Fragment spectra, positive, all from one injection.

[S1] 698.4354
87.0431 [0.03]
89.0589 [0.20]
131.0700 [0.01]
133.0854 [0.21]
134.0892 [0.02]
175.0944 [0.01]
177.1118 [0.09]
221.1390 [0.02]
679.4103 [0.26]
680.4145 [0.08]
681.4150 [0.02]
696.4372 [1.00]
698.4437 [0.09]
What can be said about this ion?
[M+NH4]+ of C30H62O16; best candidate, uncertain: HO-PEG15-OH, OCCOCCOCCOCCOCCOCCOCCOCCOCCOCCOCCOCCOCCOCCOCCO. The selected precursor is its M+2 isotope peak. Elutes at 3.1 min.

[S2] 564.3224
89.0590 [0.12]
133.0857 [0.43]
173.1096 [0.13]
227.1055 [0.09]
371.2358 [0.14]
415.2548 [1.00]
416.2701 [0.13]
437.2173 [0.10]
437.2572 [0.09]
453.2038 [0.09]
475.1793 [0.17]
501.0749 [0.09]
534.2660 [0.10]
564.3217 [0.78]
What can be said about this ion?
Ion formula probably C27H50NO9S+. The call may need more than this one scan. Elutes at 2.6 min.
Annotated peaks: 564.3217 = C27H50NO9S+ precursor | 437.2572 = C21H41O7S+ | 437.2173 = C20H37O8S+ | 227.1055 = C15H15O2+ | 133.0857 = C6H13O3+ | 89.0590 = C4H9O2+

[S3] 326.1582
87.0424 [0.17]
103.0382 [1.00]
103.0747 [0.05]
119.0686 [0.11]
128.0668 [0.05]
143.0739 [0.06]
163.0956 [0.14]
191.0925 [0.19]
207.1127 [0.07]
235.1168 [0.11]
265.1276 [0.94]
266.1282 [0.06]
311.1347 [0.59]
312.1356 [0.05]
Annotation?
Ion formula probably C14H25NNaO6+. Another ion of the same compound would help confirm this. Elutes at 2.2 min.
Annotated peaks: 235.1168 = C10H19O6+ | 191.0925 = C11H13NO2+• | 163.0956 = C7H15O4+ | 103.0747 = C5H11O2+ | 103.0382 = C4H7O3+

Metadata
Species: Homo sapiens
Mass spectrometer: maXis impact HD
Preparation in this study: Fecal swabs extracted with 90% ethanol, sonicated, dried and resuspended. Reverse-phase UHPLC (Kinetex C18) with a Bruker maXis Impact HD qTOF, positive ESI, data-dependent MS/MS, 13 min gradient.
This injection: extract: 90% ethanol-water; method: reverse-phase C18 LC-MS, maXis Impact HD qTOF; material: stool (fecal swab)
Dataset: American Gut Phase 1 - Metabolomics
